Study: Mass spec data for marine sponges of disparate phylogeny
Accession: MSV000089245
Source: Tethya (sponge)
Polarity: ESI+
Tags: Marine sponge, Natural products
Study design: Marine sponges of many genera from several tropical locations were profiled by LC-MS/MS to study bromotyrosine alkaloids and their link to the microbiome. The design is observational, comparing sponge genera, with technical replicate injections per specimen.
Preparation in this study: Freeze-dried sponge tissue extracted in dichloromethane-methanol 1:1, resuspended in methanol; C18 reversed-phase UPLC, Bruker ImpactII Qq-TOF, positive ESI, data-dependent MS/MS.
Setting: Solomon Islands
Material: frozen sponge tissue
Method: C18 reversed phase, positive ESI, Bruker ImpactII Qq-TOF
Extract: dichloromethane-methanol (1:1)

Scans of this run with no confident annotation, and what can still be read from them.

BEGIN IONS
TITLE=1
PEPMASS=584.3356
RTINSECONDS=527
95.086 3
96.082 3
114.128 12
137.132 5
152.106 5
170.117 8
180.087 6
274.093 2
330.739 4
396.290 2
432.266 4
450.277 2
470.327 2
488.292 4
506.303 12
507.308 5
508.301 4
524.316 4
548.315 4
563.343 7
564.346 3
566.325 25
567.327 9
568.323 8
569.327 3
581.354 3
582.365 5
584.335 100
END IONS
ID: Mass differences fit H2O to 566.325, 2 H2O to 548.315, C2H4O2 to 524.316. Tentative formulas, best first: C30H51NO8P+ (77% of fragment height); C37H46NO5+ (71% of fragment height). If right, neutral C30H50NO8P, [M+H]+. Under C30H51NO8P+: peaks explained: 566.325 C30H49NO7P+, 548.315 C30H47NO6P+, 524.316 C28H47NO6P+, 508.301 C24H47NO8P+, 506.303 C28H45NO5P+, 488.292 C28H43NO4P+, 450.277 C25H41NO4P+, 432.266 C25H39NO3P+, 396.290 C26H38NO2+, 180.087 C6H14NO5+, 170.117 C9H16NO2+, 152.106 C9H14NO+, 114.128 C7H16N+, 96.082 C6H10N+, 95.086 C7H11+. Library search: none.

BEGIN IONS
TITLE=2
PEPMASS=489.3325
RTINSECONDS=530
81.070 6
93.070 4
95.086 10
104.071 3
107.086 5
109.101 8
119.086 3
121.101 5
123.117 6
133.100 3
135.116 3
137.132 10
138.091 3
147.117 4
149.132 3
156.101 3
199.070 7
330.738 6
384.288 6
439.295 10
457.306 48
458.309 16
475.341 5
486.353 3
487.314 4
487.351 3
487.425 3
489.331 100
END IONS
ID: Mass differences fit CH4O to 457.306. Small ions: 147.117 C11H15+, 119.086 C9H11+, 109.101 C8H13+, 107.086 C8H11+, 104.071 C4H10NO2+, 95.086 C7H11+, 93.070 C7H9+, 81.070 C6H9+. No formula scored well. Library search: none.

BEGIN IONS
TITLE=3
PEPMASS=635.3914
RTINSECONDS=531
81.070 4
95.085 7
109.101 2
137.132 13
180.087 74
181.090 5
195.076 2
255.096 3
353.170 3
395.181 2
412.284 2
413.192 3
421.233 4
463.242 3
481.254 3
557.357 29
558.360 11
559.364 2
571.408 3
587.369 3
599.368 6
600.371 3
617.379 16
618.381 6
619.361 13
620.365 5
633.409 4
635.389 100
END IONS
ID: Mass differences fit H2O to 617.379. Small ions: 95.085 C7H11+. Tentative formulas, best first: C34H55N2O9+ (92% of fragment height). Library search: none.

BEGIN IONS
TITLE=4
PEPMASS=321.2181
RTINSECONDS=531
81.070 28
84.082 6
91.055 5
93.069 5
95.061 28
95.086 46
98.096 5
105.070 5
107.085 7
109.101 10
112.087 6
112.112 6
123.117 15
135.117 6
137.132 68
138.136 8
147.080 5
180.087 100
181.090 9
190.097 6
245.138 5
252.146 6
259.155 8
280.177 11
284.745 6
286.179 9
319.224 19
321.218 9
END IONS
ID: Tentative composition C18H29N2O3+.
Assigned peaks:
321.218: C18H29N2O3+ (precursor)
286.179: C18H24NO2+ (H2O + NH3 lost)
147.080: C10H11O+
112.112: C7H14N+
109.101: C8H13+
107.085: C8H11+
105.070: C8H9+
98.096: C6H12N+
95.086: C7H11+
95.061: C5H7N2+
93.069: C7H9+
91.055: C7H7+
84.082: C5H10N+
81.070: C6H9+

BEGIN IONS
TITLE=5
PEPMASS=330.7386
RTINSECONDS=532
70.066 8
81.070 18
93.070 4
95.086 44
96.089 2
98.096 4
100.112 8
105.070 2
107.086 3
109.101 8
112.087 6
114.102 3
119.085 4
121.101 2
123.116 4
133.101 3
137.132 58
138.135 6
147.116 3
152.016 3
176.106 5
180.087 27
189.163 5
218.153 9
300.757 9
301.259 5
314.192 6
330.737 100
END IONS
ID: Small ions: 119.085 C9H11+, 109.101 C8H13+, 100.112 C6H14N+, 98.096 C6H12N+, 95.086 C7H11+, 93.070 C7H9+, 81.070 C6H9+, 70.066 C4H8N+. No formula scored well. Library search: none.

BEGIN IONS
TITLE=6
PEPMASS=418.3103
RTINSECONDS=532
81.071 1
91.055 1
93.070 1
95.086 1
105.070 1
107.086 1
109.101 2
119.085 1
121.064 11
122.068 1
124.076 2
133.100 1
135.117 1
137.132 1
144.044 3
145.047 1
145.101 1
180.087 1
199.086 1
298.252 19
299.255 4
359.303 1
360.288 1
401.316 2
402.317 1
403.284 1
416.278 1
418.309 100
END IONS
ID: Tentative formulas, best first: C29H40NO+ (73% of fragment height). If right, neutral C29H39NO, [M+H]+. Under C29H40NO+: peaks explained: 298.252 C21H32N+, 144.044 C9H6NO+, 124.076 C7H10NO+, 121.064 C8H9O+, 119.085 C9H11+, 109.101 C8H13+, 107.086 C8H11+, 105.070 C8H9+, 95.086 C7H11+, 93.070 C7H9+, 81.071 C6H9+. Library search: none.

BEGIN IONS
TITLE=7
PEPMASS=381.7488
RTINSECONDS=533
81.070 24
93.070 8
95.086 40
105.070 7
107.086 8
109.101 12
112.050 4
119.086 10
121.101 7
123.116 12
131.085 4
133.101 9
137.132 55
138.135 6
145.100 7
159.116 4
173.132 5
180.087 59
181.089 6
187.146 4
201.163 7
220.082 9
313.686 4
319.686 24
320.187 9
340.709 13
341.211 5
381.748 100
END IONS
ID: Small ions: 173.132 C13H17+, 131.085 C10H11+, 119.086 C9H11+, 109.101 C8H13+, 107.086 C8H11+, 105.070 C8H9+, 95.086 C7H11+, 93.070 C7H9+, 81.070 C6H9+. No formula scored well. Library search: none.

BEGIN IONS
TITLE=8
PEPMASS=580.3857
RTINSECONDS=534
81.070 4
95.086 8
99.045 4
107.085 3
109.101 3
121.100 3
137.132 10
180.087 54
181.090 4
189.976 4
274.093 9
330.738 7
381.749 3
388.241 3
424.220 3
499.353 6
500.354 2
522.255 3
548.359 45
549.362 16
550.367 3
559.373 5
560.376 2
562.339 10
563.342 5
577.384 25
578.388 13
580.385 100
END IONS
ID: Mass differences fit CH4O to 548.359. Small ions: 109.101 C8H13+, 95.086 C7H11+, 81.070 C6H9+. No formula scored well. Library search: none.

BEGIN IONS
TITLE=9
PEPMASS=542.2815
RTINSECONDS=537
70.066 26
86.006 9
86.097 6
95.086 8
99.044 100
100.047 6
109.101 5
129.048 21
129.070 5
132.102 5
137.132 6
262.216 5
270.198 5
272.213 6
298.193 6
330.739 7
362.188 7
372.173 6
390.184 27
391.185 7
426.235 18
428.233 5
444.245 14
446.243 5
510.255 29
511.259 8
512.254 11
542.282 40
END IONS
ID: Mass differences fit CH4O to 510.255. Small ions: 95.086 C7H11+, 86.097 C5H12N+, 70.066 C4H8N+. Possible markers: 70.066 (proline immonium). No formula scored well. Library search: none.

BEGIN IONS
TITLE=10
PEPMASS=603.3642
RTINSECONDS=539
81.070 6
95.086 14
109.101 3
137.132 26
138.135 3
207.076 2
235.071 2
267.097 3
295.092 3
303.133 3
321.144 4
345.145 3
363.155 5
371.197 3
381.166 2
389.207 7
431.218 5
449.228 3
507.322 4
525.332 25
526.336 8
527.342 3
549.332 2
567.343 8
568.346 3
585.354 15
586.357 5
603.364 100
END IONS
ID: Mass differences fit H2O to 585.354, 2 H2O to 567.343. Small ions: 109.101 C8H13+, 95.086 C7H11+, 81.070 C6H9+. Tentative formulas, best first: C33H51N2O8+ (100% of fragment height). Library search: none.

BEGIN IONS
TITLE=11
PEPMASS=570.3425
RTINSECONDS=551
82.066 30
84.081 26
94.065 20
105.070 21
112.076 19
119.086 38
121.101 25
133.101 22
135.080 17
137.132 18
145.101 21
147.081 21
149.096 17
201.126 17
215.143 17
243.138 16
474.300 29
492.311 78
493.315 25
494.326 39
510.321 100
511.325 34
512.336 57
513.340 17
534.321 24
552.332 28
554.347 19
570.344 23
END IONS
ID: Tentative composition C33H48NO7+.
Assigned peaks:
570.344: C33H48NO7+ (precursor)
552.332: C33H46NO6+ (H2O lost)
534.321: C33H44NO5+ (2 H2O lost)
512.336: C31H46NO5+ (C2H2O2 lost)
510.321: C31H44NO5+ (C2H4O2 lost)
494.326: C31H44NO4+ (C2H4O3 lost)
492.311: C31H42NO4+ (C2H6O3 lost)
474.300: C31H40NO3+ (C2H8O4 lost)
243.138: C16H19O2+
215.143: C15H19O+
201.126: C14H17O+
149.096: C10H13O+
147.081: C10H11O+
145.101: C11H13+
135.080: C9H11O+
119.086: C9H11+
112.076: C6H10NO+
105.070: C8H9+
94.065: C6H8N+
84.081: C5H10N+
82.066: C5H8N+

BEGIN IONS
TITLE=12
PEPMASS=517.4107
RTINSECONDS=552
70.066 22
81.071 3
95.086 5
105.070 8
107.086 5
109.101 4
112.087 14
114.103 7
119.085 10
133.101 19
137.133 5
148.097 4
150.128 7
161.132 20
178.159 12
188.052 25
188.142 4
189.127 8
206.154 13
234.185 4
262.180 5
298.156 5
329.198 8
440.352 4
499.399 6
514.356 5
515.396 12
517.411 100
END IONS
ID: Mass differences fit H2O to 499.399. Small ions: 161.132 C12H17+, 150.128 C10H16N+, 148.097 C6H14NO3+, 119.085 C9H11+, 109.101 C8H13+, 107.086 C8H11+, 105.070 C8H9+, 95.086 C7H11+, 81.071 C6H9+, 70.066 C4H8N+. Possible markers: 70.066 (proline immonium). No formula scored well. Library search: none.

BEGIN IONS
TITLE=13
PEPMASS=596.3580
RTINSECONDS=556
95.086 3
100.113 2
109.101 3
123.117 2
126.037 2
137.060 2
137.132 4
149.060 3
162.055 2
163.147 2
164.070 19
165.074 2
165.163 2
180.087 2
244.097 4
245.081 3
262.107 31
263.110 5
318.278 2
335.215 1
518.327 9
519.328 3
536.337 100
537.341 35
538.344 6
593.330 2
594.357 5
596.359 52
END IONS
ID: Mass differences fit C2H4O2 to 536.337. Tentative formulas, best first: C35H50NO7+ (89% of fragment height). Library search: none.

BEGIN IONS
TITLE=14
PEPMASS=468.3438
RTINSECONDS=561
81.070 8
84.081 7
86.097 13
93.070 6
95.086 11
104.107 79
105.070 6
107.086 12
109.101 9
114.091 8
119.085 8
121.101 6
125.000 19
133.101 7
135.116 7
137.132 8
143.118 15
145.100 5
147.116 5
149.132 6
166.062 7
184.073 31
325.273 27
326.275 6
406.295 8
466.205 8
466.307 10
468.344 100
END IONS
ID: A weak lead: LPC O-15:0, C23H50NO6P, [M+H]+.
Assigned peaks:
468.344: C23H51NO6P+ (precursor)
325.273: C20H37O3+
184.073: C5H15NO4P+
166.062: C5H13NO3P+
149.132: C11H17+
147.116: C11H15+
145.100: C11H13+
125.000: C2H6O4P+
119.085: C9H11+
114.091: C6H12NO+
109.101: C8H13+
107.086: C8H11+
105.070: C8H9+
104.107: C5H14NO+
95.086: C7H11+
93.070: C7H9+
86.097: C5H12N+
84.081: C5H10N+
81.070: C6H9+

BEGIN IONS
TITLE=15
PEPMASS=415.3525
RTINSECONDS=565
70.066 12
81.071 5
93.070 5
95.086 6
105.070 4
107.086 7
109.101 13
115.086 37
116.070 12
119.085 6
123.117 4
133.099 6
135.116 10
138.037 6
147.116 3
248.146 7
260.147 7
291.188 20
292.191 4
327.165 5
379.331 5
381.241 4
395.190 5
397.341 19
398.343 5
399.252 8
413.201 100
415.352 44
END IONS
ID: Tentative composition C23H47N2O4+.

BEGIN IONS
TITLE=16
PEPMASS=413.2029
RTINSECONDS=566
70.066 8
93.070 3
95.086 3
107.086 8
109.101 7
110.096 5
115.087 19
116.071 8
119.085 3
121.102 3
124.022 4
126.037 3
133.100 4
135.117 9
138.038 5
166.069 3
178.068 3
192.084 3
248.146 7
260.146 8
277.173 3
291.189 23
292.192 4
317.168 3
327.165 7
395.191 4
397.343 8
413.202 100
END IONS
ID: Mass differences fit H2O to 395.191. Small ions: 119.085 C9H11+, 116.071 C5H10NO2+, 115.087 C5H11N2O+, 110.096 C7H12N+, 109.101 C8H13+, 107.086 C8H11+, 95.086 C7H11+, 93.070 C7H9+, 70.066 C4H8N+. Possible markers: 70.066 (proline immonium). No formula scored well. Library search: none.

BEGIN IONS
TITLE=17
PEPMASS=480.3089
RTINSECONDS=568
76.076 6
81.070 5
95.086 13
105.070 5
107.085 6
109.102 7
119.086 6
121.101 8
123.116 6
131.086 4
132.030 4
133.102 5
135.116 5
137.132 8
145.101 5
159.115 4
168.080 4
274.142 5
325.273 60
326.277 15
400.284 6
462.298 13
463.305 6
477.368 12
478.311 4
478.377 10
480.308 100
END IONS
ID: Likely formula C23H46NO7P ([M+H]+, ion C23H47NO7P+). Likely class: Glycerophospholipids. A better scan would help confirm this.
Assigned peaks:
480.308: C23H47NO7P+ (precursor)
462.298: C23H45NO6P+ (H2O lost)
400.284: C18H43NO6P+ (C5H4O lost)
325.273: C20H37O3+
274.142: C9H25NO6P+
168.080: C12H10N+
159.115: C12H15+
145.101: C11H13+
132.030: C4H6NO4+
131.086: C10H11+
119.086: C9H11+
109.102: C8H13+
107.085: C8H11+
105.070: C8H9+
95.086: C7H11+
81.070: C6H9+
76.076: C3H10NO+
Chance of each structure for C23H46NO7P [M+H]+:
CCCCCCCC=CCCCCCCCC(=O)OCC(O)COP(=O)(O)OCCNC (in silico) 0.12
CCCCCCC1CC1CCCCCCCC(=O)OCC(O)COP(=O)(O)OCCNC (in silico) 0.03
not listed 0.85

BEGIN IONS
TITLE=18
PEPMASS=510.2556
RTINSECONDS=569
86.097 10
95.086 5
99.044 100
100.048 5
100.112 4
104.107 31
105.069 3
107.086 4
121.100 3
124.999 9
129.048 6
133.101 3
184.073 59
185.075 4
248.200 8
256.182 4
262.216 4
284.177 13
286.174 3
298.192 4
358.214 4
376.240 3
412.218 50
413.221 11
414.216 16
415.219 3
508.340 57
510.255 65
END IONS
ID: Small ions: 104.107 C5H14NO+, 95.086 C7H11+, 86.097 C5H12N+. Possible markers: 104.107 (choline). No formula scored well. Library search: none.

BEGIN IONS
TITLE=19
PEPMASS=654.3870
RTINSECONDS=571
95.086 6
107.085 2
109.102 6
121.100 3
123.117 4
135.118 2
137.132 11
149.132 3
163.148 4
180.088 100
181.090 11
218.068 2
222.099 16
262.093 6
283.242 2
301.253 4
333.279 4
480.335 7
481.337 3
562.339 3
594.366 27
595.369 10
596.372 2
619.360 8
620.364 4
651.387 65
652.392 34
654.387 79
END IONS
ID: Mass differences fit C2H4O2 to 594.366. Small ions: 109.102 C8H13+, 95.086 C7H11+. No formula scored well. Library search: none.
